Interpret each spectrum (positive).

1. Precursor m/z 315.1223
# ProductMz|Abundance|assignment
107.0492|1.000|C7H7O+
191.0704|0.227|C11H11O3+ loss of C7H8O2
223.0759|0.065|C15H11O2+ loss of C3H8O3
237.0913|0.060|C16H13O2+ loss of C2H6O3
255.1014|0.115|C16H15O3+ loss of C2H4O2
267.1013|0.055|C17H15O3+ loss of CH4O2
Annotation: Tentative composition C18H19O5+. Retention time: 2.0 min.

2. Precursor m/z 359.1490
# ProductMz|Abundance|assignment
91.0543|0.080|C7H7+
119.0492|0.201|C8H7O+
121.0649|0.054|C8H9O+
133.0648|0.070|C9H9O+
137.0598|1.000|C8H9O2+
147.0441|0.131|C9H7O2+
149.0598|0.128|C9H9O2+
151.0754|0.108|C9H11O2+
161.0599|0.284|C10H9O2+ loss of C10H14O4
162.0677|0.102|C10H10O2+•
175.0756|0.297|C11H11O2+ loss of C9H12O4
179.0704|0.068|C10H11O3+ loss of C10H12O3
187.0756|0.156|C12H11O2+ loss of C8H12O4
193.0859|0.096|C11H13O3+ loss of C9H10O3
205.0861|0.171|C12H13O3+ loss of C8H10O3
251.1068|0.069|C17H15O2+ loss of C3H8O4
279.1015|0.055|C18H15O3+ loss of C2H8O3
309.1115|0.059|C19H17O4+ loss of CH6O2
Annotation: Tentatively COc1cc(C(O)C(CO)Oc2ccc(C=CCO)cc2OC)ccc1O (C20H24O7, [M+H-H2O]+). Retention time: 2.2 min.
Possible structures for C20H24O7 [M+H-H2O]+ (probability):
  COc1cc(C(O)C(CO)Oc2ccc(C=CCO)cc2OC)ccc1O: 59%
  other: 41%

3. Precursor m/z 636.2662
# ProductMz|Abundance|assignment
147.0443|0.036|
153.0551|0.215|C8H9O3+
167.0704|0.101|C9H11O3+
253.0852|0.129|C16H13O3+
267.0997|0.035|
283.0959|0.106|C17H15O4+
285.1116|0.034|
295.0971|0.055|C18H15O4+
311.0921|0.212|C18H15O5+
313.1078|0.166|C18H17O5+
323.0926|0.096|C19H15O5+
327.1240|0.048|C19H19O5+
341.1028|0.556|C19H17O6+
343.1179|0.236|C19H19O6+
355.1185|0.115|C20H19O6+
373.1286|1.000|C20H21O7+
385.1262|0.031|
391.1399|0.040|
Annotation: Tentatively COc1cc(C(O)C(CO)Oc2c(OC)cc(C3Oc4c(OC)cc(C(O)C(O)CO)cc4C3CO)cc2OC)ccc1O or a related isomer (C31H38O13, [M+NH4]+). This scan alone may not settle the call. Retention time: 2.5 min.
Possible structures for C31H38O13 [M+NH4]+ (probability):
  COc1cc(C(O)C(CO)Oc2c(OC)cc(C3Oc4c(OC)cc(C(O)C(O)CO)cc4C3CO)cc2OC)ccc1O: 26%
  other: 74%

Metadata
Species: Cucumis melo
Acquired on: Q Exactive
Run details: material: stem 2; treatment: Pseudomonas 1606 and 3610 together
Dataset: bacterized plants
